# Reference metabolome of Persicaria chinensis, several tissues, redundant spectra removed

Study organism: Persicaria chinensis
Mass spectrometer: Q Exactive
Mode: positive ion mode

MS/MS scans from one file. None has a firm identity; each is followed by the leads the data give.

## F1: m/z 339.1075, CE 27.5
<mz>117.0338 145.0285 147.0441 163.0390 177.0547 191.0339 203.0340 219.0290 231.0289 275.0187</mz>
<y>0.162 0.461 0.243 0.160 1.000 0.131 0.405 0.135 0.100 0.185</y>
<ion>"C8H5O+" "C9H5O2+" "C9H7O2+" "C9H7O3+" "C10H9O3+" "C10H7O4+" "C11H7O4+" "C11H7O5+" "" ""</ion>
Identity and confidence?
Ion C16H19O8+, likely [M+H]+ of C16H18O8; structure open.

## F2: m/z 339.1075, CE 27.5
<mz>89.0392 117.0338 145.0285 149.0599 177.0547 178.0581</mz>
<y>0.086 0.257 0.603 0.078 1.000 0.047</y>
<ion>"C7H5+" "C8H5O+" "C9H5O2+" "C9H9O2+" "C10H9O3+" ""</ion>
Annotation?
Tentatively HY-N2723, COc1cc(C=CC(=O)OCC2OC(O)C(O)C(O)C2O)ccc1O or a related isomer (C16H20O9, [M+H-H2O]+). Class: Cinnamic acids and derivatives.
Chance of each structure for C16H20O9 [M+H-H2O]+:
- HY-N2723, COc1cc(C=CC(=O)OCC2OC(O)C(O)C(O)C2O)ccc1O: 0.19
- Feruloyl Hexoside, COc1cc(C=CC(=O)OC2OC(CO)C(O)C(O)C2O)ccc1O: 0.14
- other: 0.67

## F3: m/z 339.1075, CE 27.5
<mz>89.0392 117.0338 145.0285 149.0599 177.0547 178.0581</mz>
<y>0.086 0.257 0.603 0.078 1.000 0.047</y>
<ion>"C7H5+" "C8H5O+" "C9H5O2+" "C9H9O2+" "C10H9O3+" ""</ion>
Best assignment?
Tentatively HY-N2723, COc1cc(C=CC(=O)OCC2OC(O)C(O)C(O)C2O)ccc1O or a related isomer (C16H20O9, [M+H-H2O]+).
Chance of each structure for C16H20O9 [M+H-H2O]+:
- HY-N2723, COc1cc(C=CC(=O)OCC2OC(O)C(O)C(O)C2O)ccc1O: 0.19
- Feruloyl Hexoside, COc1cc(C=CC(=O)OC2OC(CO)C(O)C(O)C2O)ccc1O: 0.14
- other: 0.67

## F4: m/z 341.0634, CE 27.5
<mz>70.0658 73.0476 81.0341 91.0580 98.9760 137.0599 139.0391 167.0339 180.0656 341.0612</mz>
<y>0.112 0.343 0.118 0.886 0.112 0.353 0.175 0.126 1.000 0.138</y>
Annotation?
Small ions: 139.0391 C7H7O3+, 137.0599 C8H9O2+, 81.0341 C5H5O+. No formula scored well. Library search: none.

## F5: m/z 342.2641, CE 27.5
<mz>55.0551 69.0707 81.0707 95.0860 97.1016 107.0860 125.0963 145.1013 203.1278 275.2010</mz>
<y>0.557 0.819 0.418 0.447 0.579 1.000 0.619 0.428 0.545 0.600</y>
<ion>"C4H7+" "C5H9+" "C6H9+" "C7H11+" "C7H13+" "C8H11+" "C8H13O+" "C11H13+" "C10H19O4+" "C18H27O2+ loss of CH9NO2"</ion>
Identity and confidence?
Ion C19H36NO4+, likely [M+NH4]+ of C19H32O4; structure open.

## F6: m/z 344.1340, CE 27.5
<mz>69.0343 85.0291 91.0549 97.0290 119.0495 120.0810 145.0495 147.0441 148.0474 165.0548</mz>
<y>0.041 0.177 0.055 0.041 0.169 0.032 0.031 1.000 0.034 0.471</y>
<ion>"C4H5O+" "C4H5O2+" "C7H7+" "C5H5O2+" "C8H7O+" "" "" "C9H7O2+" "" "C9H9O3+"</ion>
Which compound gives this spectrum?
Tentatively Coumaroyl Hexoside, O=C(C=Cc1ccc(O)cc1)OC1OC(CO)C(O)C(O)C1O or a related isomer (C15H18O8, [M+NH4]+).
Chance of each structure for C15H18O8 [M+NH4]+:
- Coumaroyl Hexoside, O=C(C=Cc1ccc(O)cc1)OC1OC(CO)C(O)C(O)C1O: 0.55
- O=C(C=Cc1ccccc1O)OC1OC(CO)C(O)C(O)C1O: 0.05
- O=C(C=Cc1ccc(O)cc1)OCC1OC(O)C(O)C(O)C1O: 0.04
- O=C(O)C=Cc1ccc(OC2OC(CO)C(O)C(O)C2O)cc1: 0.04
- other: 0.32

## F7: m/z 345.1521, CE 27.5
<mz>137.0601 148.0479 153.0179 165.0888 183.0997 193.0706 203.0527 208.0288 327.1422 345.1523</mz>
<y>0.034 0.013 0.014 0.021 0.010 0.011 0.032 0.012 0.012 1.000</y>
<ion>"C8H9O2+" "" "C7H5O4+" "C8H14NaO2+" "C8H16NaO3+" "C7H13O6+" "C6H12NaO6+" "" "C14H24NaO7+ loss of H2O" "C14H26NaO8+ (precursor)"</ion>
Best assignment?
Tentative composition C14H26NaO8+.

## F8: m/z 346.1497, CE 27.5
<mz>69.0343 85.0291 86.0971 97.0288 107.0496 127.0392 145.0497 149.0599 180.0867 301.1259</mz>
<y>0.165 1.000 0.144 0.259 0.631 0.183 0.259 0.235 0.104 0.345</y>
<ion>"C4H5O+" "C4H5O2+" "" "C5H5O2+" "C7H7O+" "C6H7O3+" "C6H9O4+" "C9H9O2+" "C6H14NO5+" ""</ion>
What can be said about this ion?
Tentatively O=C(O)CCc1ccc(OC2OC(CO)C(O)C(O)C2O)cc1 or a related isomer (C15H20O8, [M+NH4]+).
Chance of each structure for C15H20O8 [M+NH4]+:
- O=C(O)CCc1ccc(OC2OC(CO)C(O)C(O)C2O)cc1: 0.61
- COC(=O)Cc1ccc(OC2OC(CO)C(O)C(O)C2O)cc1: 0.04
- other: 0.35
